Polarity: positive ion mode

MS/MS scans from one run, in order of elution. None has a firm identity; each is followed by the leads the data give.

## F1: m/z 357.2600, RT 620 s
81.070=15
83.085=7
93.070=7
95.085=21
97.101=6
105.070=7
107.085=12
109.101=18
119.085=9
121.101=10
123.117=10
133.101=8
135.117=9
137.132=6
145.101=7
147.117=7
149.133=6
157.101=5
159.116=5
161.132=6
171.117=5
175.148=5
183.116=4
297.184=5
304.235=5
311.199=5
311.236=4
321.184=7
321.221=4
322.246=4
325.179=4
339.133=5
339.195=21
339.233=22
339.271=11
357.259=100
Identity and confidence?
Likely formula C18H38O5 ([M+Na]+, ion C18H38NaO5+). Another ion of the same compound would help confirm this. (p = 0.90).
Annotated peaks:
357.259 = C18H38NaO5+ precursor
175.148 = C13H19+
161.132 = C12H17+
149.133 = C11H17+
147.117 = C11H15+
137.132 = C10H17+
135.117 = C10H15+
123.117 = C9H15+
119.085 = C9H11+
109.101 = C8H13+
107.085 = C8H11+
105.070 = C8H9+
97.101 = C7H13+
95.085 = C7H11+
93.070 = C7H9+
83.085 = C6H11+
81.070 = C6H9+

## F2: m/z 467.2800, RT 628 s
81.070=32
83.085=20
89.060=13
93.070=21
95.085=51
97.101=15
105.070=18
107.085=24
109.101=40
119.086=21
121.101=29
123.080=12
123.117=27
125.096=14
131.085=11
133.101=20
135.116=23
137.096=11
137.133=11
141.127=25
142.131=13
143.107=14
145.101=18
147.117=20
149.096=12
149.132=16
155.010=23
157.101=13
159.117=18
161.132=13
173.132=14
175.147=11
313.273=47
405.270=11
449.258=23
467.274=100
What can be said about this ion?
Low-mass fragments fit 173.132 C13H17+, 161.132 C12H17+, 157.101 C12H13+, 149.132 C11H17+, 149.096 C10H13O+, 147.117 C11H15+, 143.107 C8H15O2+, 141.127 C9H17O+, 137.133 C10H17+, 137.096 C9H13O+, 135.116 C10H15+, 131.085 C10H11+, 125.096 C8H13O+, 123.117 C9H15+, 123.080 C8H11O+, 119.086 C9H11+, 109.101 C8H13+, 107.085 C8H11+, 105.070 C8H9+, 97.101 C7H13+, 95.085 C7H11+, 93.070 C7H9+, 89.060 C4H9O2+, 83.085 C6H11+, 81.070 C6H9+. Possible markers: 89.060 (polyethylene glycol unit). Tentative formulas, best first: C29H39O5+ 0.22. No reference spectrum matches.

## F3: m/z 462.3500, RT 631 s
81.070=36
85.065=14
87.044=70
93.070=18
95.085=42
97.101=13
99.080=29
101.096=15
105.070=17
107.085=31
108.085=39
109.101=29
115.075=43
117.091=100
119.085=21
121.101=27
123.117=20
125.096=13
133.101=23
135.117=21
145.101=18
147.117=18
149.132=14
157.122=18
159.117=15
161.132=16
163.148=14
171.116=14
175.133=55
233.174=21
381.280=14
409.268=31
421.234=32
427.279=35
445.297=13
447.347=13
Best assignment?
Low-mass fragments fit 171.116 C13H15+, 163.148 C12H19+, 161.132 C12H17+, 157.122 C9H17O2+, 149.132 C11H17+, 147.117 C11H15+, 135.117 C10H15+, 125.096 C8H13O+, 123.117 C9H15+, 119.085 C9H11+, 117.091 C6H13O2+, 115.075 C6H11O2+, 109.101 C8H13+, 107.085 C8H11+, 105.070 C8H9+, 101.096 C6H13O+, 99.080 C6H11O+, 97.101 C7H13+, 95.085 C7H11+, 93.070 C7H9+, 87.044 C4H7O2+, 85.065 C5H9O+, 81.070 C6H9+. No confident formula. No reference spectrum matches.

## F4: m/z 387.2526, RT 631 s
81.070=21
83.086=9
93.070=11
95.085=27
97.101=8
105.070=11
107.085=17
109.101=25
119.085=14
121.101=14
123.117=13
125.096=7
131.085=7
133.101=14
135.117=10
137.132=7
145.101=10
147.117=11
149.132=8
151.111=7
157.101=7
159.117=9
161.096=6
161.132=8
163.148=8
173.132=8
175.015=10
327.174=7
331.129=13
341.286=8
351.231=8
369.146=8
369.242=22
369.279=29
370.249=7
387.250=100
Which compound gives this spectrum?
The ion is C24H35O4+. (p = 1.00).
Annotated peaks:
387.250 = C24H35O4+ precursor
370.249 = C24H34O3+•
369.242 = C24H33O3+ (H2O lost)
351.231 = C24H31O2+ (2 H2O lost)
173.132 = C13H17+
163.148 = C12H19+
161.132 = C12H17+
161.096 = C11H13O+
157.101 = C12H13+
151.111 = C10H15O+
149.132 = C11H17+
147.117 = C11H15+
137.132 = C10H17+
135.117 = C10H15+
131.085 = C10H11+
125.096 = C8H13O+
123.117 = C9H15+
119.085 = C9H11+
109.101 = C8H13+
107.085 = C8H11+
105.070 = C8H9+
97.101 = C7H13+
95.085 = C7H11+
93.070 = C7H9+
83.086 = C6H11+
81.070 = C6H9+
Chance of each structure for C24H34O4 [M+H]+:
0.16 Bufalin, CC12CCC(O)CC1CCC1C2CCC2(C)C(c3ccc(=O)oc3)CCC12O
0.04 Atranone D, CC1=CC2C(=C(C)CCC3(C)C(=O)C=C(C(C)C)C3CC1)OC(=O)C2C(C)O
0.80 something else

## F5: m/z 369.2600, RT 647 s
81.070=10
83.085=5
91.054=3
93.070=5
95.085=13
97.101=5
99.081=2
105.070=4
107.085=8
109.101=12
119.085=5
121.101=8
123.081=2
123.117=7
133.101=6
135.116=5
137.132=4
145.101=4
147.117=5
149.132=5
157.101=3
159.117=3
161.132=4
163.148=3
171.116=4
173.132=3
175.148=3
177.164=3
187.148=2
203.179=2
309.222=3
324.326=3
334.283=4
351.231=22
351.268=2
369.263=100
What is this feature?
Low-mass fragments fit 173.132 C13H17+, 171.116 C13H15+, 163.148 C12H19+, 161.132 C12H17+, 157.101 C12H13+, 149.132 C11H17+, 147.117 C11H15+, 137.132 C10H17+, 135.116 C10H15+, 123.117 C9H15+, 123.081 C8H11O+, 119.085 C9H11+, 109.101 C8H13+, 107.085 C8H11+, 105.070 C8H9+, 99.081 C6H11O+, 97.101 C7H13+, 95.085 C7H11+, 93.070 C7H9+, 91.054 C7H7+, 83.085 C6H11+, 81.070 C6H9+. No confident formula. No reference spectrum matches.

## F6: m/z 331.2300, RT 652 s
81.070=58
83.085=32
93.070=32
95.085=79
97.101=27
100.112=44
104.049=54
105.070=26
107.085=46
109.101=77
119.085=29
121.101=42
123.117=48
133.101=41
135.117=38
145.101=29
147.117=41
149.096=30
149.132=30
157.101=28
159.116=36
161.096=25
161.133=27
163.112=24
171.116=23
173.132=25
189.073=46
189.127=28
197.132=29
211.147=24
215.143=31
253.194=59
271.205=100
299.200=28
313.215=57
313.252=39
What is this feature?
Low-mass fragments fit 123.117 C9H15+, 119.085 C9H11+, 109.101 C8H13+, 107.085 C8H11+, 105.070 C8H9+, 104.049 C7H6N+, 100.112 C6H14N+, 97.101 C7H13+, 95.085 C7H11+, 93.070 C7H9+, 83.085 C6H11+, 81.070 C6H9+. No confident formula. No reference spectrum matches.

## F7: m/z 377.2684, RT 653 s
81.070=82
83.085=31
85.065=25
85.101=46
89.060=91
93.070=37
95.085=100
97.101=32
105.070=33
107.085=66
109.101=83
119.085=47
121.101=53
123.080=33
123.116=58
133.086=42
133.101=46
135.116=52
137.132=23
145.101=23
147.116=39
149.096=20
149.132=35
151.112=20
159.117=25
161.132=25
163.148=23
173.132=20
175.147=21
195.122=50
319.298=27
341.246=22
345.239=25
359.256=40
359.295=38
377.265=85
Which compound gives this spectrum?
Low-mass fragments fit 173.132 C13H17+, 163.148 C12H19+, 161.132 C12H17+, 151.112 C10H15O+, 149.132 C11H17+, 149.096 C10H13O+, 147.116 C11H15+, 137.132 C10H17+, 135.116 C10H15+, 123.116 C9H15+, 123.080 C8H11O+, 119.085 C9H11+, 109.101 C8H13+, 107.085 C8H11+, 105.070 C8H9+, 97.101 C7H13+, 95.085 C7H11+, 93.070 C7H9+, 89.060 C4H9O2+, 85.101 C6H13+, 85.065 C5H9O+, 83.085 C6H11+, 81.070 C6H9+. Possible markers: 89.060 (polyethylene glycol unit). No confident formula. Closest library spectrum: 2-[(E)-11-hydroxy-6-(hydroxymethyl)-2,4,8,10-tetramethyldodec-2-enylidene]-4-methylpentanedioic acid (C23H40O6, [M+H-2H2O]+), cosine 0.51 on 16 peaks; too weak to name it.

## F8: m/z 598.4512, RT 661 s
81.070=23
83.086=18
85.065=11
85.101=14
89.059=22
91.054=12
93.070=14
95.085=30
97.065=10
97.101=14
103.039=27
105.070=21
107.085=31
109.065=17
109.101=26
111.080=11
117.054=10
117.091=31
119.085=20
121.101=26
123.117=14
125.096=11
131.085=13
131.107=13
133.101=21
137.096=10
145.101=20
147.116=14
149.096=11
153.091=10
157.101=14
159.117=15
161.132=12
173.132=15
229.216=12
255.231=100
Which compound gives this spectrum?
Likely formula C30H60O10 ([M+NH4]+, ion C30H64NO10+). This scan alone may not settle the call. (p = 0.91).
Annotated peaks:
255.231 = C16H31O2+
229.216 = C14H29O2+
173.132 = C13H17+
161.132 = C12H17+
157.101 = C12H13+
153.091 = C9H13O2+
149.096 = C10H13O+
147.116 = C11H15+
137.096 = C9H13O+
131.107 = C7H15O2+
131.085 = C10H11+
125.096 = C8H13O+
123.117 = C9H15+
119.085 = C9H11+
117.091 = C6H13O2+
117.054 = C5H9O3+
111.080 = C7H11O+
109.101 = C8H13+
109.065 = C7H9O+
107.085 = C8H11+
105.070 = C8H9+
103.039 = C4H7O3+
97.101 = C7H13+
97.065 = C6H9O+
95.085 = C7H11+
93.070 = C7H9+
91.054 = C7H7+
89.059 = C4H9O2+
85.101 = C6H13+
85.065 = C5H9O+
83.086 = C6H11+
81.070 = C6H9+

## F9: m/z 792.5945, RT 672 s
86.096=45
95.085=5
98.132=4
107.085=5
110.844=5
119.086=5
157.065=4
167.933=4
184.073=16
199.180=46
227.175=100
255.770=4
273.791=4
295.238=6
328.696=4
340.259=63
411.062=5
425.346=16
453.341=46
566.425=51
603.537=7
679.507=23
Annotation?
Best ion formula, uncertain: C42H78N7O7+. (p = 0.61).
Annotated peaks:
603.537 = C40H67N4+
566.425 = C30H56N5O5+
425.346 = C21H43N7O2+•
340.259 = C18H34N3O3+
295.238 = C17H31N2O2+
227.175 = C12H23N2O2+
199.180 = C11H23N2O+
119.086 = C9H11+
107.085 = C8H11+
95.085 = C7H11+
86.096 = C5H12N+
Chance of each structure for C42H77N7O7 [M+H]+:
0.14 CC(C)CC1NC(=O)C(CC(C)C)NC(=O)C(CC(C)C)NC(=O)C(CC(C)C)NC(=O)C(CC(C)C)NC(=O)C(CC(C)C)NC(=O)C(CC(C)C)NC1=O (in silico)
0.86 something else

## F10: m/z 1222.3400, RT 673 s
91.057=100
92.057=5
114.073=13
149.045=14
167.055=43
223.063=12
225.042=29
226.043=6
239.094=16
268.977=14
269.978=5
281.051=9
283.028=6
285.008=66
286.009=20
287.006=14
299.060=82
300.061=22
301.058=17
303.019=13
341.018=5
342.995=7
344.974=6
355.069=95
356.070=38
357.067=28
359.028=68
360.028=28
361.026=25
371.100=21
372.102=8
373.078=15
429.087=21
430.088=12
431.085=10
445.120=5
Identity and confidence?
Likely siloxane background ion. (p = 0.95)

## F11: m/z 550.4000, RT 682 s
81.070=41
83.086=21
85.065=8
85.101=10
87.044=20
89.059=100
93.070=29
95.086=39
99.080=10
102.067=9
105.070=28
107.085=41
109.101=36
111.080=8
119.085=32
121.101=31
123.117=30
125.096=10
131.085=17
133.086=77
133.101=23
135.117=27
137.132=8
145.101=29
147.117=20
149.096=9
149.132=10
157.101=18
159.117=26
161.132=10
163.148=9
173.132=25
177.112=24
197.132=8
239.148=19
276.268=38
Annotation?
Low-mass fragments fit 173.132 C13H17+, 163.148 C12H19+, 161.132 C12H17+, 157.101 C12H13+, 149.132 C11H17+, 149.096 C10H13O+, 147.117 C11H15+, 137.132 C10H17+, 135.117 C10H15+, 131.085 C10H11+, 125.096 C8H13O+, 123.117 C9H15+, 119.085 C9H11+, 111.080 C7H11O+, 109.101 C8H13+, 107.085 C8H11+, 105.070 C8H9+, 99.080 C6H11O+, 95.086 C7H11+, 93.070 C7H9+, 89.059 C4H9O2+, 87.044 C4H7O2+, 85.101 C6H13+, 85.065 C5H9O+, 83.086 C6H11+, 81.070 C6H9+. Possible markers: 89.059 (polyethylene glycol unit). No confident formula. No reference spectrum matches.

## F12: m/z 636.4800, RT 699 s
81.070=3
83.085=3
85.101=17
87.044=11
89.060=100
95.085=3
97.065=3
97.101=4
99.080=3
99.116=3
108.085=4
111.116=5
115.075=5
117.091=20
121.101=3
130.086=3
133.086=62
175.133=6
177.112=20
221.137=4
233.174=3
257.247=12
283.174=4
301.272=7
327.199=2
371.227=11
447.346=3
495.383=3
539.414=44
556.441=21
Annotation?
Low-mass fragments fit 117.091 C6H13O2+, 111.116 C8H15+, 89.060 C4H9O2+, 87.044 C4H7O2+, 85.101 C6H13+. Possible markers: 89.060 (polyethylene glycol unit). Tentative formulas, best first: C35H67NNaO7+ 0.10. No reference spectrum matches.

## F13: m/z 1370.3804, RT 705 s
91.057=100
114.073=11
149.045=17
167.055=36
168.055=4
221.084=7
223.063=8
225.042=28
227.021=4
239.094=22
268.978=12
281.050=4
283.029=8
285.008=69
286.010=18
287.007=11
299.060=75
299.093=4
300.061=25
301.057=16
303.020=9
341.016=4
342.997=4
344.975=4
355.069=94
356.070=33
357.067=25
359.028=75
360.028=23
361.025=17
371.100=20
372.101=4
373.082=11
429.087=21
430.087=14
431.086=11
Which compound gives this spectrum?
Likely siloxane background ion. (p = 0.95)

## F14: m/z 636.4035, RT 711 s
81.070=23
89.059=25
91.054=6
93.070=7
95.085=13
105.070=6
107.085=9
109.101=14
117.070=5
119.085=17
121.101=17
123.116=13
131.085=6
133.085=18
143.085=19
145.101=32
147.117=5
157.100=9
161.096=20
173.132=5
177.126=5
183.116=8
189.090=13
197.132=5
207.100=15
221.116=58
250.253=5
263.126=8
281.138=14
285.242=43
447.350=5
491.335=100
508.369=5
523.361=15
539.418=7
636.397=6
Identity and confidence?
Low-mass fragments fit 157.100 C12H13+, 143.085 C11H11+, 131.085 C10H11+, 123.116 C9H15+, 119.085 C9H11+, 117.070 C9H9+, 109.101 C8H13+, 107.085 C8H11+, 105.070 C8H9+, 95.085 C7H11+, 93.070 C7H9+, 91.054 C7H7+, 89.059 C4H9O2+, 81.070 C6H9+. Possible markers: 89.059 (polyethylene glycol unit). Tentative formulas, best first: C35H59NO7P+ 0.11. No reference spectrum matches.

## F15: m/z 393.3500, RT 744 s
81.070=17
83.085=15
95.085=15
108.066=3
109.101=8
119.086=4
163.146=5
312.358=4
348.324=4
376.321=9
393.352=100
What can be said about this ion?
Tentative formulas, best first: C29H45+ 0.63. If C29H45+: peaks explained: 119.086 C9H11+, 109.101 C8H13+, 95.085 C7H11+, 83.085 C6H11+, 81.070 C6H9+. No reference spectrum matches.

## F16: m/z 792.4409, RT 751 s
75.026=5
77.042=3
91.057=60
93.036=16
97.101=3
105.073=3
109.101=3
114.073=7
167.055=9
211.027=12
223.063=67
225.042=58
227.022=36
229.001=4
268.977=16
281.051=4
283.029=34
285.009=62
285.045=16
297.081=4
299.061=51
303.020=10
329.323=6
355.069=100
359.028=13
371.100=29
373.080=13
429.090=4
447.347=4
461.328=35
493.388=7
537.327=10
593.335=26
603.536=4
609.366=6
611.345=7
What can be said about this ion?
Likely siloxane background ion. (p = 0.95)
